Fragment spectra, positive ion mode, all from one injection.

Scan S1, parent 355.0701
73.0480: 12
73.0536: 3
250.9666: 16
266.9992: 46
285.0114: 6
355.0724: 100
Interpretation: Reads as siloxane background ion. Estimated probability 0.95. Observed at 502 s.

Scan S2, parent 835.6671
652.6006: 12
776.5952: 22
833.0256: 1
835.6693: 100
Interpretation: Probably SM 42:2;O2, C47H93N2O6P, as [M+Na]+. Estimated probability 0.82. Observed at 473 s.
Peak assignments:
  835.6693 C47H93N2NaO6P+ precursor
  776.5952 C44H84NNaO6P+ (loss of C3H9N)

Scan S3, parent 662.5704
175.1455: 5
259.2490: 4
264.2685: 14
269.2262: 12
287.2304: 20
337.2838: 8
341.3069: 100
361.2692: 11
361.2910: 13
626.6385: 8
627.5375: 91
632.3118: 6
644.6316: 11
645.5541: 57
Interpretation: Ion formula probably C41H76NO5+. Observed at 488 s.
Peak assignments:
  627.5375 C41H71O4+ (loss of H2O + NH3)
  361.2910 C27H37+
  341.3069 C21H41O3+
  269.2262 C20H29+
  264.2685 C18H34N+

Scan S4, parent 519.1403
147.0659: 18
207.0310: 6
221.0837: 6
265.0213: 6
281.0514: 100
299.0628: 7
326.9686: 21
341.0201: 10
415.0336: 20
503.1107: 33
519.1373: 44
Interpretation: Reads as siloxane background ion. Estimated probability 0.95. Observed at 482 s.

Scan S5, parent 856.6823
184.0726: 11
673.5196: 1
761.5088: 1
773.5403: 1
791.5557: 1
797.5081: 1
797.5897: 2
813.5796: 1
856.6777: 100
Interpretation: Ion formula probably C49H95NO8P+. Estimated probability 0.84. Observed at 499 s.
Peak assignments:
  856.6777 C49H95NO8P+ precursor
  673.5196 C38H74O7P+ (loss of C11H21NO)
  184.0726 C5H15NO4P+

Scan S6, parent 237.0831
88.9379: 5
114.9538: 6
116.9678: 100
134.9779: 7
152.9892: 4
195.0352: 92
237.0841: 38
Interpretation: Probably not a sample metabolite as such: calcium adduct ion, CaC8H21O3S+. Estimated probability 0.93. Observed at 469 s.

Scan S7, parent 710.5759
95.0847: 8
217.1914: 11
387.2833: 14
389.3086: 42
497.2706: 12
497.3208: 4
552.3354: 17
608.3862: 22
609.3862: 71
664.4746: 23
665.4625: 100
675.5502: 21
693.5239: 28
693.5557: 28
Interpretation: Ion formula probably C45H76NO5+. This scan alone may not settle the call. Observed at 458 s.

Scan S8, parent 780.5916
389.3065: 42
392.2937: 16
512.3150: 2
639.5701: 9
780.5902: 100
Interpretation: A weak lead: PE O-40:5, C45H82NO7P, [M+H]+. Estimated probability 0.52. Observed at 461 s.
Peak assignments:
  780.5902 C45H83NO7P+ precursor
  639.5701 C43H75O3+ (loss of C2H8NO4P)
  512.3150 C27H47NO6P+
  389.3065 C25H41O3+

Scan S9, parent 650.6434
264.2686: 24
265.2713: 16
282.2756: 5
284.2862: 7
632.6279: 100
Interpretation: Composition C42H84NO3+; not identified further. This scan alone may not settle the call. Observed at 505 s.

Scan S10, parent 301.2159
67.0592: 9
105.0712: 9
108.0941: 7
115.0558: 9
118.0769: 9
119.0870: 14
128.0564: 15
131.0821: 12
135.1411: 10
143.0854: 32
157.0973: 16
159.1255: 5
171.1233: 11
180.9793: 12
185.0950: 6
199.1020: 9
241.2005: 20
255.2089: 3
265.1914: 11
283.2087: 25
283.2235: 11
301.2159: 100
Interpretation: Likely formula C20H28O2 ([M+H]+, ion C20H29O2+). Observed at 524 s.

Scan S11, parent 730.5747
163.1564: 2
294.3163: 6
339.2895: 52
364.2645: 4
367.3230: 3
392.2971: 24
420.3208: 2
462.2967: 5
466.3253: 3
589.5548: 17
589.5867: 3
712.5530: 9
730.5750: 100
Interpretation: A weak lead: PE O-36:2, C41H80NO7P, [M+H]+. Estimated probability 0.54. Observed at 462 s.
Peak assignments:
  730.5750 C41H81NO7P+ precursor
  589.5548 C39H73O3+ (loss of C2H8NO4P)
  462.2967 C23H45NO6P+
  392.2971 C27H38NO+
  367.3230 C23H43O3+
  364.2645 C25H34NO+
  339.2895 C21H39O3+
  294.3163 C20H40N+

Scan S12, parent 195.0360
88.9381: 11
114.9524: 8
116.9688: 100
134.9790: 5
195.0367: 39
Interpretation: Reads as inorganic or metal-containing ion. Estimated probability 0.80. Observed at 472 s.

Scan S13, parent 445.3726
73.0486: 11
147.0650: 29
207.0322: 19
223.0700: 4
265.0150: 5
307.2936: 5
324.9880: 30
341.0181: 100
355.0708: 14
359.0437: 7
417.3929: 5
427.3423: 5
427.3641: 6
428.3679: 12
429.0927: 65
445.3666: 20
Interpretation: Reads as siloxane background ion. Estimated probability 0.95. Observed at 507 s.

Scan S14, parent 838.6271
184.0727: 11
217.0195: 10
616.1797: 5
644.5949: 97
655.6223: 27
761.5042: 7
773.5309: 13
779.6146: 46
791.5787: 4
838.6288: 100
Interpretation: A weak lead: PC 38:1, C46H90NO8P, [M+Na]+. Another ion of the same compound would help confirm this. Estimated probability 0.56. Observed at 509 s.
Peak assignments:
  838.6288 C46H90NNaO8P+ precursor
  655.6223 C41H83O5+ (loss of C5H7NNaO3P)

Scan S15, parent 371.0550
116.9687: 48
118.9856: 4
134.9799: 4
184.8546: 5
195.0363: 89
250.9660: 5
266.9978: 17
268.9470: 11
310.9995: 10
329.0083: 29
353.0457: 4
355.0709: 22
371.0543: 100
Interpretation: Reads as metal adduct ion. Estimated probability 0.78. Observed at 507 s.

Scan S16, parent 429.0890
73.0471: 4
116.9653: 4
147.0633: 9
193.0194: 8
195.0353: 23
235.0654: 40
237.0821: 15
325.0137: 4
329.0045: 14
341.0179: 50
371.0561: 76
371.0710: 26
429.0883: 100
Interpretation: Reads as siloxane background ion. This scan alone may not settle the call. Estimated probability 0.93. Observed at 522 s.

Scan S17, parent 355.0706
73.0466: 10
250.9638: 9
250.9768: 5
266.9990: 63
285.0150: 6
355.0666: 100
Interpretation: Reads as siloxane background ion. Estimated probability 0.95. Observed at 459 s.

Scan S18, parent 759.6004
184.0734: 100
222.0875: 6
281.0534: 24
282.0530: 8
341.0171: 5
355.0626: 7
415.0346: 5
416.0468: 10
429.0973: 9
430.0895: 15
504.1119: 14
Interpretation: Ion formula probably C42H84N2O7P+. This scan alone may not settle the call. Estimated probability 0.80. Observed at 518 s.
Peak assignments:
  184.0734 C5H15NO4P+

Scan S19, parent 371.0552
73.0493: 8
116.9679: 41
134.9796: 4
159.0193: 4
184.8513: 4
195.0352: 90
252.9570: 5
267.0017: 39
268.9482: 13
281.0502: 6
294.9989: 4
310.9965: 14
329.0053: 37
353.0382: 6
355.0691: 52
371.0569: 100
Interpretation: Reads as siloxane background ion. Estimated probability 0.95. Observed at 469 s.

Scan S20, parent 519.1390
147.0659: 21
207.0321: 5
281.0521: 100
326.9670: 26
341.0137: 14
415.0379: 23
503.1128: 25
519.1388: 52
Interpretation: Reads as siloxane background ion. Estimated probability 0.95. Observed at 460 s.

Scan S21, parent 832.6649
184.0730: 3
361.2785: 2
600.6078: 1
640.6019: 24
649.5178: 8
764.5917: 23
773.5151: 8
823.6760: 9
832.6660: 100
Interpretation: Ion formula probably C48H91NNaO8+. Estimated probability 0.64. Observed at 476 s.

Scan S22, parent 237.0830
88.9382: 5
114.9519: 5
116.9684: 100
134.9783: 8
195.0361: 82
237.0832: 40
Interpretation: Probably not a sample metabolite as such: calcium adduct ion, CaC8H21O3S+. Estimated probability 0.93. Observed at 520 s.

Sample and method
Sample origin: Rattus norvegicus
Material: plasma
Method: QTOF positive mode
Dataset: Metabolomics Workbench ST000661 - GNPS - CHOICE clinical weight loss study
